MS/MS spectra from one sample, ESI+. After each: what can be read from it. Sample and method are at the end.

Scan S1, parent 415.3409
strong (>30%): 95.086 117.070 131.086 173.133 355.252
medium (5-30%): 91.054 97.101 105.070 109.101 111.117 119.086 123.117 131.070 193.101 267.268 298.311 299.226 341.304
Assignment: By mass alone: 173.133 C13H17+, 131.086 C10H11+, 123.117 C9H15+, 119.086 C9H11+, 117.070 C9H9+, 111.117 C8H15+, 109.101 C8H13+, 105.070 C8H9+, 97.101 C7H13+, 95.086 C7H11+, 91.054 C7H7+. Formula: undetermined. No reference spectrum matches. Retention 31.2 min.

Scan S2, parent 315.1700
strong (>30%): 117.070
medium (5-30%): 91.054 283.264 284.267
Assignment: By mass alone: 117.070 C9H9+, 91.054 C7H7+. Formula candidates: C18H23N2O3+ (score 0.49, explains 63%). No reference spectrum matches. Retention 31.4 min.

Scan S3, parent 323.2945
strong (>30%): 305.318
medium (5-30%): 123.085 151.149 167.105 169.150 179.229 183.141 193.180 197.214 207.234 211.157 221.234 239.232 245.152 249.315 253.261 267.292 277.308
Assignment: Ion formula C21H39O2+; adduct and structure open. A better scan would help confirm this. Much of the strong signal is not assigned to this ion. Retention 30.8 min.

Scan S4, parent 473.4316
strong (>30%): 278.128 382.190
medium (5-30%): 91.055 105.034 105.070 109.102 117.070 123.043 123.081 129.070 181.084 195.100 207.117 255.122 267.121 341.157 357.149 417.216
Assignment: By mass alone: 129.070 C10H9+, 123.081 C8H11O+, 117.070 C9H9+, 109.102 C8H13+, 105.070 C8H9+, 91.055 C7H7+. Formula: undetermined. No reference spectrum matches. Retention 30.6 min.

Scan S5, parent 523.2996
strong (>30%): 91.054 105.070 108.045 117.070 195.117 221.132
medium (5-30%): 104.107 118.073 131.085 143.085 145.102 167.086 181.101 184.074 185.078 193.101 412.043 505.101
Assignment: By mass alone: 145.102 C11H13+, 143.085 C11H11+, 131.085 C10H11+, 117.070 C9H9+, 105.070 C8H9+, 104.107 C5H14NO+, 91.054 C7H7+. Formula: undetermined. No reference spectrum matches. Retention 31.9 min.

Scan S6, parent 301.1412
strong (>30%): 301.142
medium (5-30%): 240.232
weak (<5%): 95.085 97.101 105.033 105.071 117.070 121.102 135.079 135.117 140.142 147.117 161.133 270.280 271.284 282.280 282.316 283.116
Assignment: Tentative composition C16H22NaO4+. Retention 31.3 min.

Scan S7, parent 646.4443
strong (>30%): 257.175 [C14H25O4+] 339.290 [C21H39O3+]
medium (5-30%): 95.086 [C7H11+] 117.070 [C9H9+] 133.086 147.117 [C11H15+] 183.137 [C11H19O2+] 184.073 [C5H15NO4P+] 201.149 [C11H21O3+] 210.183 308.162 [C13H27NO5P+] 390.276 [C20H41NO4P+] 618.532
weak (<5%): 102.129 [C6H16N+] 229.870 246.108 522.774 538.850
Assignment: Tentative composition C34H65NO8P+. Likely class: Glycerophospholipids. Retention 31.2 min.

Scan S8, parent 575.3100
strong (>30%): 91.054 [C7H7+] 95.086 [C7H11+] 97.101 [C7H13+] 102.128 [C6H16N+] 109.101 [C8H13+] 117.070 [C9H9+] 123.042 135.116 181.084 195.100 515.311
medium (5-30%): 104.107 [C5H14NO+] 105.033 [C7H5O+] 121.101 [C9H13+] 123.117 [C9H15+] 131.087 471.183 516.318
Assignment: Likely formula C34H42N2O6 ([M+H]+, ion C34H43N2O6+). Retention 31.9 min.
Candidates for C34H42N2O6 [M+H]+, with the chance of each: CC(C)C(CC=CCC(C(=O)N1C(=O)OCC1Cc1ccccc1)C(C)C)C(=O)N1C(=O)OCC1Cc1ccccc1 (0.38) | not listed (0.62)

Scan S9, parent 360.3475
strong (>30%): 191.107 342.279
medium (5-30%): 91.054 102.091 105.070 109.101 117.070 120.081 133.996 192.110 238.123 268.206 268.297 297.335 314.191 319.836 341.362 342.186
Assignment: Tentative composition C21H46NO3+. This spectrum alone may not be enough to confirm it. Retention 31.3 min.

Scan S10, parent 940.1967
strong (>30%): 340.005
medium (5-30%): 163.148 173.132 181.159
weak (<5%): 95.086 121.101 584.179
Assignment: By mass alone: 173.132 C13H17+, 163.148 C12H19+. Formula: undetermined. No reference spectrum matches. Retention 30.1 min.

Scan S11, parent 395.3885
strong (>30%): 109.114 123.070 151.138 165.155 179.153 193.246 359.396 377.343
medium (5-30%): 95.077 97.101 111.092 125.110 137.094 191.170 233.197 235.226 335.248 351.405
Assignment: Ion formula C26H51O2+; adduct and structure open. A better scan would help confirm this. Much of the strong signal is not assigned to this ion. Retention 31.7 min.

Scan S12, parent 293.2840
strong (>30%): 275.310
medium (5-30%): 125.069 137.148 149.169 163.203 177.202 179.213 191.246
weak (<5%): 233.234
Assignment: Ion formula C20H37O+; adduct and structure open. A better scan would help confirm this. Much of the strong signal is not assigned to this ion. Retention 29.9 min.

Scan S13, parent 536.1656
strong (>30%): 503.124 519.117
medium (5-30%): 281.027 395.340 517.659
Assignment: Reads as siloxane background ion. A better scan would help confirm this. Retention 31.4 min.

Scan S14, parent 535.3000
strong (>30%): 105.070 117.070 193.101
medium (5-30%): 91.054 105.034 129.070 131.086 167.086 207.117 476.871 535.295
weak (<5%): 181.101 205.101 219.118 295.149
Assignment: By mass alone: 131.086 C10H11+, 129.070 C10H9+, 117.070 C9H9+, 105.070 C8H9+, 91.054 C7H7+. Formula candidates: C28H43N2O8+ (score 0.15, explains 88%). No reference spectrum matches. Retention 32.0 min.

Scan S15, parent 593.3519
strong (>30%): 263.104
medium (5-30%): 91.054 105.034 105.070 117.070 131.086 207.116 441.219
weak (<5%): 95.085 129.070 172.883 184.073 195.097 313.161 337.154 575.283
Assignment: By mass alone: 131.086 C10H11+, 117.070 C9H9+, 105.070 C8H9+, 91.054 C7H7+. Formula: undetermined. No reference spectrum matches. Retention 32.1 min.

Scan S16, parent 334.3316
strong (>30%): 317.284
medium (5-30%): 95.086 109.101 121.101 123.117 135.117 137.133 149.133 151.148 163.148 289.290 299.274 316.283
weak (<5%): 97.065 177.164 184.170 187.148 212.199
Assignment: By mass alone: 123.117 C9H15+, 121.101 C9H13+, 109.101 C8H13+, 95.086 C7H11+. Formula: undetermined. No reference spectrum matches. Retention 30.7 min.

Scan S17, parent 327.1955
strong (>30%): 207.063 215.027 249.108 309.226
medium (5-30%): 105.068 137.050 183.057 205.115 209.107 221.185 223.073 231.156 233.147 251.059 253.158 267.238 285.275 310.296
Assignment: Ion formula C21H27O3+; adduct and structure open. A better scan would help confirm this. Retention 31.2 min.

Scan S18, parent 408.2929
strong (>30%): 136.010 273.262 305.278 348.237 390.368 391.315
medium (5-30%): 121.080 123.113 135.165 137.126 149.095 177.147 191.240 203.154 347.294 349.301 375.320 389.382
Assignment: Ion formula C24H42NO2S+; adduct and structure open. A better scan would help confirm this. Much of the strong signal is not assigned to this ion. Retention 30.3 min.

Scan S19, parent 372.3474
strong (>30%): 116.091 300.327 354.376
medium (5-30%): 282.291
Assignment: Tentative composition C22H46NO3+. Much of the strong signal is not assigned to this ion. Retention 31.9 min.

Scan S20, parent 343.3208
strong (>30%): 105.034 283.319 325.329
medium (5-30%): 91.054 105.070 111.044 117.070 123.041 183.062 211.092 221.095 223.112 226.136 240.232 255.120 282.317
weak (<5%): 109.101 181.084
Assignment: Ion formula C21H43O3+; adduct and structure open. A better scan would help confirm this. Retention 31.7 min.

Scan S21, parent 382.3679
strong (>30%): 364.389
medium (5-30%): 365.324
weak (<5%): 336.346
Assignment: Tentative composition C24H48NO2+. Retention 31.0 min.

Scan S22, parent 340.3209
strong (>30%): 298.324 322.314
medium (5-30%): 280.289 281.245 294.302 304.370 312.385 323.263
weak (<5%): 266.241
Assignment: Ion formula C21H42NO2+; adduct and structure open. Retention 30.3 min.

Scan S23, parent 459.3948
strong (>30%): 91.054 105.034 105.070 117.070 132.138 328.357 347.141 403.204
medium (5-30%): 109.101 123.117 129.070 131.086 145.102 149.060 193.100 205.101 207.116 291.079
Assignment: By mass alone: 145.102 C11H13+, 132.138 C7H18NO+, 131.086 C10H11+, 129.070 C10H9+, 123.117 C9H15+, 117.070 C9H9+, 109.101 C8H13+, 105.070 C8H9+, 91.054 C7H7+. Formula candidates: C29H51N2O2+ (score 0.38, explains 75%). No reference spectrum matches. Retention 31.5 min.

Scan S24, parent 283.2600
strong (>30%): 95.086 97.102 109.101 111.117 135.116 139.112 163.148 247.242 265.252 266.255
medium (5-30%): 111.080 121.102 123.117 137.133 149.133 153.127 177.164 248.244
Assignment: Formula: undetermined. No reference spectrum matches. Retention 30.7 min.

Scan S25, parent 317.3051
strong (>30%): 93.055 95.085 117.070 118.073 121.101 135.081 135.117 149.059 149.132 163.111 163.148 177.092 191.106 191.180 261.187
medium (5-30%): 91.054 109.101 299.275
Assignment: Tentative composition C19H41O3+. Retention 30.7 min.

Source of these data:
Organism or sample type: Homo sapiens
MS platform: LTQ Orbitrap Velos
Time: 36 h
Treatment: icMERS-CoV infection
Material: primary human airway epithelial cells
Extract: MPLEx chloroform/methanol, lipid phase
Method: lipidomics, positive mode, LC-MS/MS, LTQ Orbitrap Velos
Dataset: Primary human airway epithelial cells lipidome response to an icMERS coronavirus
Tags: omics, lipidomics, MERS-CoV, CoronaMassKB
